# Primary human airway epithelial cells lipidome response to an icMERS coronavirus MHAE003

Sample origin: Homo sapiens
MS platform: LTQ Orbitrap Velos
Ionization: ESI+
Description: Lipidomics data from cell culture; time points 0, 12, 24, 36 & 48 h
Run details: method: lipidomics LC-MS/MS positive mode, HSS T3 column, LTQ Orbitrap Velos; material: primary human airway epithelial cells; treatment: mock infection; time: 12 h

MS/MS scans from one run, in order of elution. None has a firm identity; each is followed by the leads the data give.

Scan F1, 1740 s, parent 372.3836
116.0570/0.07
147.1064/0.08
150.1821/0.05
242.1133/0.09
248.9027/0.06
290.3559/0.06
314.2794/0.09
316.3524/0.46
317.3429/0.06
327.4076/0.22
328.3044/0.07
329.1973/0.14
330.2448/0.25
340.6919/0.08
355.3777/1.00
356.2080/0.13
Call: Ion formula probably C23H50NO2+. This scan alone may not settle the call. Much of the strong signal is not assigned to this ion.

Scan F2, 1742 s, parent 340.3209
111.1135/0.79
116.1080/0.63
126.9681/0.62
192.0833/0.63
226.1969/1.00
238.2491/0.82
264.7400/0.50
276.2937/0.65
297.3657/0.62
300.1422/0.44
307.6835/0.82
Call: Ion formula probably C21H42NO2+. Much of the strong signal is not assigned to this ion.

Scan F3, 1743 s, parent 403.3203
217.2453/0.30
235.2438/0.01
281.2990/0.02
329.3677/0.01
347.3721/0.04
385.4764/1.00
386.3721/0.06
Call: Ion formula probably C26H43O3+. This scan alone may not settle the call. Much of the strong signal is not assigned to this ion.

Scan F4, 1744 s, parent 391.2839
95.0857/0.60 [C7H11+]
97.1012/0.45 [C7H13+]
107.0855/0.30 [C8H11+]
109.1013/1.00 [C8H13+]
111.1170/0.36 [C8H15+]
119.0857/0.17 [C9H11+]
121.1013/0.55 [C9H13+]
123.0805/0.40 [C8H11O+]
123.1169/0.82 [C9H15+]
125.0961/0.29 [C8H13O+]
135.0806/0.21 [C9H11O+]
135.1166/0.30 [C10H15+]
137.0961/0.80 [C9H13O+]
137.1326/0.37 [C10H17+]
139.1115/0.17 [C9H15O+]
149.0233/0.59 [C8H5O3+]
149.0597/0.41 [C9H9O2+]
149.0958/0.17 [C10H13O+]
149.1326/0.26 [C11H17+]
151.1481/0.28 [C11H19+]
153.0914/0.24 [C9H13O2+]
163.1116/0.15 [C11H15O+]
163.1481/0.23 [C12H19+]
306.1809/0.33 [C18H26O4+•]
307.1865/0.26
335.2136/0.48
372.3287/0.16
373.3550/0.22
Call: Likely formula C24H38O4 ([M+H]+, ion C24H39O4+). Confidence 0.77.

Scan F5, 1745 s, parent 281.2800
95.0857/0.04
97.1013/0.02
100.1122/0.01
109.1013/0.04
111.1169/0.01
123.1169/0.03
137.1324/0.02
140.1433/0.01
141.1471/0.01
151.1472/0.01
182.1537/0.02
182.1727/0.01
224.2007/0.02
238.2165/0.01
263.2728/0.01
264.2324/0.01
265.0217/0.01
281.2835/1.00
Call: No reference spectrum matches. No confident formula.

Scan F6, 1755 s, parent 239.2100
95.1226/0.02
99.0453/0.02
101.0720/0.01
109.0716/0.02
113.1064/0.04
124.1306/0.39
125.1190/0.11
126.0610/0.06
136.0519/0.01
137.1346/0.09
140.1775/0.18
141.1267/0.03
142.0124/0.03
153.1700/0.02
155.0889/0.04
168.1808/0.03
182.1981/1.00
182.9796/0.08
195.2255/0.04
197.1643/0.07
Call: Ion formula probably C14H27N2O+. This scan alone may not settle the call. Much of the strong signal is not assigned to this ion.

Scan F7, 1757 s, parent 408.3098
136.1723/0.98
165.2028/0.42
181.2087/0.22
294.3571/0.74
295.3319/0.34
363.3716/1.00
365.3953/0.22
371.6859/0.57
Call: Ion formula probably C24H42NO4+. Much of the strong signal is not assigned to this ion.

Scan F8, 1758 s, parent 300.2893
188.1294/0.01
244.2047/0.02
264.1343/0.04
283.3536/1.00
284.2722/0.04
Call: The ion is C18H38NO2+. Much of the strong signal is not assigned to this ion.

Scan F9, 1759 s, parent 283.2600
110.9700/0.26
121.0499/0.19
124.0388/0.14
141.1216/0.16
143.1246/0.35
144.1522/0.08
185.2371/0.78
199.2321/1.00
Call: Ion formula probably C18H35O2+. This scan alone may not settle the call. Much of the strong signal is not assigned to this ion.

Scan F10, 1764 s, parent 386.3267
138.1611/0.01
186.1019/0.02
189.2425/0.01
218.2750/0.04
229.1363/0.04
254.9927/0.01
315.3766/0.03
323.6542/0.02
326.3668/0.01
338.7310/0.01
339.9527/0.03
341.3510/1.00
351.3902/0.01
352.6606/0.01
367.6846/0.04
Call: Ion formula probably C22H44NO4+. This scan alone may not settle the call. Much of the strong signal is not assigned to this ion.

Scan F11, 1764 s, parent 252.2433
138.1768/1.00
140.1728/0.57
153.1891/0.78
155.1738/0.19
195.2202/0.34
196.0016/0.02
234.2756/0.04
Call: The ion is C15H30N3+. This scan alone may not settle the call. Much of the strong signal is not assigned to this ion.

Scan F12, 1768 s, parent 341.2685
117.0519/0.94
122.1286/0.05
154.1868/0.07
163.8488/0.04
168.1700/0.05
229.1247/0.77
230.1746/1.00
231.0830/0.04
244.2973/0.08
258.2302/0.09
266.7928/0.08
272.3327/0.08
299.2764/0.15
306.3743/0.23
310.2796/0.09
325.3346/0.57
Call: Ion formula probably C20H37O4+. Another ion of the same compound would help confirm this. Much of the strong signal is not assigned to this ion.

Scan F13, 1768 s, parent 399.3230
95.0855/0.02
97.1010/0.02
99.0804/0.09 [C6H11O+]
109.1012/0.02
123.1169/0.02
147.1169/0.02
149.0960/0.05 [C10H13O+]
173.0957/0.01
175.1115/0.09 [C12H15O+]
183.1741/0.28 [C12H23O+]
184.1772/0.04
193.1945/0.03
199.0729/0.02
215.1059/0.01
227.1424/0.02
229.1572/0.01
241.1575/0.01
255.1741/0.01
269.1896/0.03
301.2521/0.02
313.2517/0.03
315.1587/0.03
315.2678/0.03
353.3203/0.07 [C26H41+ (CH2O2 lost)]
363.3043/0.04 [C27H39+ (2 H2O lost)]
371.2213/0.02
381.3150/0.89 [C27H41O+ (H2O lost)]
399.3255/1.00 [precursor]
Call: Ion formula probably C27H43O2+. Confidence 0.80.

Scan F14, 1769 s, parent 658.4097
107.0492/0.01
133.0648/0.11 [C9H9O+]
135.0804/0.51 [C9H11O+]
151.0755/0.01
163.1119/0.01
173.0959/0.03
189.1272/0.05 [C13H17O+]
191.1064/0.03
285.1484/1.00 [C18H21O3+]
341.2110/0.97 [C22H29O3+]
Call: Likely formula C41H52O6 ([M+NH4]+, ion C41H56NO6+). Likely class: Benzene and substituted derivatives. Confidence 0.87.
Ranked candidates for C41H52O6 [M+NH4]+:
  CC(C)(C)c1ccc(OCC(O)COc2ccc(C(C)(C)c3ccc(OCC(O)COc4ccc(C(C)(C)C)cc4)cc3)cc2)cc1 (in silico) 0.22
  not listed 0.78

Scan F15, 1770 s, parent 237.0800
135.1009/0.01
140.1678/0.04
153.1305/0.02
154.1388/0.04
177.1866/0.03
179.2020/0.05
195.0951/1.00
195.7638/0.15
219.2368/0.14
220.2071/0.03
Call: Ion formula probably C10H13N4OS+. This scan alone may not settle the call. Much of the strong signal is not assigned to this ion.

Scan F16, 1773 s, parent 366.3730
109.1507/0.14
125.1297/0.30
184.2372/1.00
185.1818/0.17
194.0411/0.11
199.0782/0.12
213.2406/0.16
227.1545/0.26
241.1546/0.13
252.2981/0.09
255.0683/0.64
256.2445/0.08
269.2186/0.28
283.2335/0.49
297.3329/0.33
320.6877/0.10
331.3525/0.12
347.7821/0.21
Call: The ion is C24H48NO+. This scan alone may not settle the call. Much of the strong signal is not assigned to this ion.

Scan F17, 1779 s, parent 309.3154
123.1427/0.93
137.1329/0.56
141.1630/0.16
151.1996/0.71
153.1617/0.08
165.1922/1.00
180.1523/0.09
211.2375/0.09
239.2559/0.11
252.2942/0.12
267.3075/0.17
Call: Ion formula probably C21H41O+. This scan alone may not settle the call.

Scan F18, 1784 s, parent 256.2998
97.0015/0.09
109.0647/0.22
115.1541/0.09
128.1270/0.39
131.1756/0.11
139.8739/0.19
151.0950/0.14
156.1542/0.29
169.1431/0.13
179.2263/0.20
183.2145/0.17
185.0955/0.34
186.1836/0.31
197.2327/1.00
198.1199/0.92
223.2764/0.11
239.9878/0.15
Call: Ion formula probably C17H38N+. Much of the strong signal is not assigned to this ion.

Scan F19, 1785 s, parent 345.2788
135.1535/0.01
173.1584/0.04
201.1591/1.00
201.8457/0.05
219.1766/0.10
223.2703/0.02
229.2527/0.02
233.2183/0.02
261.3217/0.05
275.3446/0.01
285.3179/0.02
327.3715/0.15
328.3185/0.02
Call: Ion formula probably C23H37O2+. This scan alone may not settle the call. Much of the strong signal is not assigned to this ion.
